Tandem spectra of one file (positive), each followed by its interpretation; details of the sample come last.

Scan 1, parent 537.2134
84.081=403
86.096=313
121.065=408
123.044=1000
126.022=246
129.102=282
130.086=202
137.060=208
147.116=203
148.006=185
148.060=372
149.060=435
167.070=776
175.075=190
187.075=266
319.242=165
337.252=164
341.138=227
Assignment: Low-mass fragments fit 86.096 C5H12N+, 84.081 C5H10N+. Possible markers: 86.096 (leucine or isoleucine immonium), 84.081 (lysine or pipecolate immonium). No confident formula. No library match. RT 3.5 min.

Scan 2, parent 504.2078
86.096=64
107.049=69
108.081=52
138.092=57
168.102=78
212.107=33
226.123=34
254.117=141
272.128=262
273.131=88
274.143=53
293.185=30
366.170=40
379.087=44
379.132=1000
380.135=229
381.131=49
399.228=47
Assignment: Low-mass fragments fit 108.081 C7H10N+, 86.096 C5H12N+. No confident formula. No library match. RT 3.2 min.

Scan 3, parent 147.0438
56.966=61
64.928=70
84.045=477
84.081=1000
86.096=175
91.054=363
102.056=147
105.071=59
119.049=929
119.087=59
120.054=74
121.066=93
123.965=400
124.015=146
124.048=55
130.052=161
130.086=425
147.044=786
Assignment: Mass differences fit CO to 119.049. Low-mass fragments fit 91.054 C7H7+, 84.081 C5H10N+, 84.045 C4H6NO+. Possible markers: 91.054 (benzyl or tropylium), 84.081 (lysine or pipecolate immonium), 84.045 (glutamate or glutamine fragment). No confident formula. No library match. RT 2.4 min.

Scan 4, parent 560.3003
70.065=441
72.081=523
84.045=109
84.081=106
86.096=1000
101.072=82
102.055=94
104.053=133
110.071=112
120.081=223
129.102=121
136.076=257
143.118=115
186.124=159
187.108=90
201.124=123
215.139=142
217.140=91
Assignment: Tentative composition C23H42N7O9+. The call may need more than this one scan. RT 2.3 min.

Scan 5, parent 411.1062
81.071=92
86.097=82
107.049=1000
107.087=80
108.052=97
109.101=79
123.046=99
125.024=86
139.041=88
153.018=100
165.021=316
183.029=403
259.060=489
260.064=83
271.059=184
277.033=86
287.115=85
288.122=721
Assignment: Tentative composition C22H19O8+. RT 3.5 min.
Candidates for C22H18O8 [M+H]+, with the chance of each: O=C1c2c(cc(O)c(Cc3ccc(O)cc3)c2O)OC(c2ccc(O)c(O)c2)C1O: 0.23 | O=C1c2c(O)cc(O)c(Cc3ccc(O)cc3)c2OC(c2ccc(O)c(O)c2)C1O: 0.14 | other: 0.63

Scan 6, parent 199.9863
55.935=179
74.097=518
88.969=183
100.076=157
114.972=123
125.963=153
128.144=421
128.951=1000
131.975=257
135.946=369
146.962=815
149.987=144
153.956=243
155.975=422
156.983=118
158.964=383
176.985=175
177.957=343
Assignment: Reads as inorganic or metal-containing ion. RT 0.1 min.

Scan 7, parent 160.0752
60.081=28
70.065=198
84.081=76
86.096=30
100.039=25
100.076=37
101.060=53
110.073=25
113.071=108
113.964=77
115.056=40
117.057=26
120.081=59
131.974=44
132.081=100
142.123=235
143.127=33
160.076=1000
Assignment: Mass differences fit CO to 132.081. Tentative composition C10H10NO+. RT 0.6 min.

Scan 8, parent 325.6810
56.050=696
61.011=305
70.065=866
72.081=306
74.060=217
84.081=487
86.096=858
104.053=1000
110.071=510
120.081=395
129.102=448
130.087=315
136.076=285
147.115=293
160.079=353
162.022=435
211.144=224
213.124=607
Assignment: Low-mass fragments fit 120.081 C8H10N+, 86.096 C5H12N+, 84.081 C5H10N+, 70.065 C4H8N+, 56.050 C3H6N+. Possible markers: 120.081 (phenylalanine immonium), 86.096 (leucine or isoleucine immonium), 84.081 (lysine or pipecolate immonium). No confident formula. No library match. RT 0.7 min.

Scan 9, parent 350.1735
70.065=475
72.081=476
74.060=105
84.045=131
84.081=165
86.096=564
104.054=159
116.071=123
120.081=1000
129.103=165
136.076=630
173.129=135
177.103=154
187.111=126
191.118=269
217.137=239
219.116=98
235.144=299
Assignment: Low-mass fragments fit 120.081 C8H10N+, 86.096 C5H12N+, 84.081 C5H10N+, 72.081 C4H10N+, 70.065 C4H8N+. Possible markers: 120.081 (phenylalanine immonium), 86.096 (leucine or isoleucine immonium), 84.081 (lysine or pipecolate immonium). Tentative formulas, best first: C14H28N3O5S+, score 0.11. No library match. RT 0.8 min.

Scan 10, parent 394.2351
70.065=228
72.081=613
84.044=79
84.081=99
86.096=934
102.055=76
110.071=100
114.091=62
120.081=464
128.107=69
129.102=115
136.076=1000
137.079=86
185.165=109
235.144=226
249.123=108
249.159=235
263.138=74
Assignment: Likely formula C20H31N3O5 ([M+H]+, ion C20H32N3O5+). RT 2.3 min.

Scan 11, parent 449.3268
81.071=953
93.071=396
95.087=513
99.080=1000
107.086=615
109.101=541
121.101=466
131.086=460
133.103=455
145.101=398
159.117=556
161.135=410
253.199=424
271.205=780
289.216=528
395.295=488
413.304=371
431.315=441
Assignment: Mass differences fit H2O to 431.315, 2 H2O to 413.304, 3 H2O to 395.295. Low-mass fragments fit 159.117 C12H15+, 109.101 C8H13+, 107.086 C8H11+, 95.087 C7H11+, 81.071 C6H9+. No confident formula. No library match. RT 3.8 min.

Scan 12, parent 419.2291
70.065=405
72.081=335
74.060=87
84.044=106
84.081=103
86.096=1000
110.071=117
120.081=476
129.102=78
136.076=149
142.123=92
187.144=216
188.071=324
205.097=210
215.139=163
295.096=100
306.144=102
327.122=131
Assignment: Tentatively CCC(C)C(N)C(=O)NC(C(=O)NC(Cc1c[nH]c2ccccc12)C(=O)O)C(C)O or a related isomer (C21H30N4O5, [M+H]+). Class: Polypeptides. RT 2.6 min.
Candidates for C21H30N4O5 [M+H]+, with the chance of each: CCC(C)C(N)C(=O)NC(C(=O)NC(Cc1c[nH]c2ccccc12)C(=O)O)C(C)O: 0.34 | CCC(C)C(NC(=O)C(N)C(C)O)C(=O)NC(Cc1c[nH]c2ccccc12)C(=O)O: 0.03 | other: 0.63

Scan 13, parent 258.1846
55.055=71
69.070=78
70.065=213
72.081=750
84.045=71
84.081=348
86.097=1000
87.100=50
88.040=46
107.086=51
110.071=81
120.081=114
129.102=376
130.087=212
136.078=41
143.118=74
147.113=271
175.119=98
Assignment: Low-mass fragments fit 120.081 C8H10N+, 86.097 C5H12N+, 84.081 C5H10N+, 72.081 C4H10N+, 70.065 C4H8N+. Possible markers: 86.097 (leucine or isoleucine immonium), 84.081 (lysine or pipecolate immonium), 70.065 (proline immonium). No confident formula. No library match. RT 1.4 min.

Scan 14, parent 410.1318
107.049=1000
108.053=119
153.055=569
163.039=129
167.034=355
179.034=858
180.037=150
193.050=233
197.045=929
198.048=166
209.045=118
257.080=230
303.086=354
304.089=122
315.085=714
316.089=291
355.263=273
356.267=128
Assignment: Tentative formulas, best first: C19H19F3N3O4+, score 0.42. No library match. RT 4.5 min.

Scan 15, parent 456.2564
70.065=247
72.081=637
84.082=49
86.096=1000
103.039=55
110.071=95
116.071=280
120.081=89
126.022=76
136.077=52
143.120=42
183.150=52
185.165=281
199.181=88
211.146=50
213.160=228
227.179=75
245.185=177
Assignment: Low-mass fragments fit 120.081 C8H10N+, 116.071 C5H10NO2+, 86.096 C5H12N+, 72.081 C4H10N+, 70.065 C4H8N+. Possible markers: 86.096 (leucine or isoleucine immonium), 70.065 (proline immonium). No confident formula. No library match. RT 3.0 min.

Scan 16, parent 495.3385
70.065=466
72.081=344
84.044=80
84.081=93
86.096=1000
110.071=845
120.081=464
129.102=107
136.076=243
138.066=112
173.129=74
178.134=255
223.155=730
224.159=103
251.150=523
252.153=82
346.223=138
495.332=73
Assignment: Low-mass fragments fit 120.081 C8H10N+, 86.096 C5H12N+, 84.081 C5H10N+, 72.081 C4H10N+, 70.065 C4H8N+. Possible markers: 120.081 (phenylalanine immonium), 86.096 (leucine or isoleucine immonium), 70.065 (proline immonium). No confident formula. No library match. RT 2.5 min.

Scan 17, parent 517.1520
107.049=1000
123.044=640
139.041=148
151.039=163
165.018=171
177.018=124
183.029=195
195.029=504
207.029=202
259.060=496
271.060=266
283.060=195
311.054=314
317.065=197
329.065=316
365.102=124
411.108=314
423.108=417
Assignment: Tentatively O=C1c2c(O)c(Cc3ccc(O)cc3)c(O)c(Cc3ccc(O)cc3)c2OC(c2ccc(O)c(O)c2)C1O (C29H24O9, [M+H]+). RT 4.4 min.
Candidates for C29H24O9 [M+H]+, with the chance of each: O=C1c2c(O)c(Cc3ccc(O)cc3)c(O)c(Cc3ccc(O)cc3)c2OC(c2ccc(O)c(O)c2)C1O: 0.67 | other: 0.33

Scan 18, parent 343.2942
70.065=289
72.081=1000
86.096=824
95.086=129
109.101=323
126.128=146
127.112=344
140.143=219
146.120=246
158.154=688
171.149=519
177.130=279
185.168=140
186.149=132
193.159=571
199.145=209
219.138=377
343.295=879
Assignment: Tentative composition C19H39N2O3+. RT 2.8 min.

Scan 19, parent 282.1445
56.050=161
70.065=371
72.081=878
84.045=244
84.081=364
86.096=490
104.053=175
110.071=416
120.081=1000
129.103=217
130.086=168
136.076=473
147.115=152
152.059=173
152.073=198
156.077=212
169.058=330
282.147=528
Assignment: Low-mass fragments fit 120.081 C8H10N+, 86.096 C5H12N+, 84.081 C5H10N+, 72.081 C4H10N+, 70.065 C4H8N+. Possible markers: 120.081 (phenylalanine immonium), 86.096 (leucine or isoleucine immonium), 84.081 (lysine or pipecolate immonium). Tentative formulas, best first: C13H20N3O4+, score 0.18. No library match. RT 0.9 min.

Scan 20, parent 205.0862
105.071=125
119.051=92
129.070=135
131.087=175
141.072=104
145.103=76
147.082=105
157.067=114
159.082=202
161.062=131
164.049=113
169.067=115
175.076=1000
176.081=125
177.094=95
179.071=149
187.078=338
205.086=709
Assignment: Mass differences fit CH2O to 175.076. Tentative composition C12H13O3+. Another ion of the same compound would help confirm this. RT 3.2 min.

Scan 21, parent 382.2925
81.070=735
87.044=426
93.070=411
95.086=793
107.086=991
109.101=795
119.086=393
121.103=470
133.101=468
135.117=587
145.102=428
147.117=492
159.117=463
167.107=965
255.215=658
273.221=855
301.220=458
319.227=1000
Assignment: Low-mass fragments fit 135.117 C10H15+, 109.101 C8H13+, 107.086 C8H11+, 95.086 C7H11+, 81.070 C6H9+. Tentative formulas, best first: C22H40NO4+, score 0.13. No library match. RT 4.5 min.

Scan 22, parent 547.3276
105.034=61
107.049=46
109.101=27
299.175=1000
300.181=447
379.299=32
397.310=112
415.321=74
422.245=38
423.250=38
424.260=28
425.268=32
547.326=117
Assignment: Likely formula C32H42N4O4 ([M+H]+, ion C32H43N4O4+). A better scan would help confirm this. RT 3.7 min.

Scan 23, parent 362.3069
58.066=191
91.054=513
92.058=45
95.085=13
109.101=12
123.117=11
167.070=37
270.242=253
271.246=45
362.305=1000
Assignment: Likely C[N+](C)(CCCCCCCCCCCCCC(=O)O)Cc1ccccc1 or a close isomer (C23H40NO2, [M]+). Class: Benzene and substituted derivatives. RT 4.4 min.
Candidates for C23H40NO2 [M]+, with the chance of each: C[N+](C)(CCCCCCCCCCCCCC(=O)O)Cc1ccccc1: 0.76 | other: 0.24

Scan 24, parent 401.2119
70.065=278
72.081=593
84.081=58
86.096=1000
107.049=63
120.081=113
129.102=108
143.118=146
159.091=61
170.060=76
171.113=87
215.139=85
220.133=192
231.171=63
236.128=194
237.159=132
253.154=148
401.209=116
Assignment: Low-mass fragments fit 159.091 C10H11N2+, 120.081 C8H10N+, 86.096 C5H12N+, 72.081 C4H10N+, 70.065 C4H8N+. Possible markers: 86.096 (leucine or isoleucine immonium), 70.065 (proline immonium). No confident formula. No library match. RT 2.6 min.

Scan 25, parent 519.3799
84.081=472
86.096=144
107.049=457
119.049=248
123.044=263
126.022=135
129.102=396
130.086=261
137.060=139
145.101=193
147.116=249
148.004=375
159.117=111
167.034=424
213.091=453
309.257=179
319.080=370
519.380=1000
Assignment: Tentative composition C30H51N2O5+. Class: Steroids and steroid derivatives. RT 3.6 min.

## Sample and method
Species: Mus musculus
Instrument: Q-Exactive
Preparation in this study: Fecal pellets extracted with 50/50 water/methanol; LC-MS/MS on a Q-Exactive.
Time: collection 4
Medium: high-fat diet
Genotype: LDLR knockout
Treatment: room air control
Cage: 3
Dose: 8 weeks
Material: feces
Extract: 50/50 water/methanol
Latitude and longitude as deposited: 32.84 N, 117.26 W
Setting: On counter
Dataset: Mouse Fecal Metabolites
Keywords: Mouse, Fecal, Feces
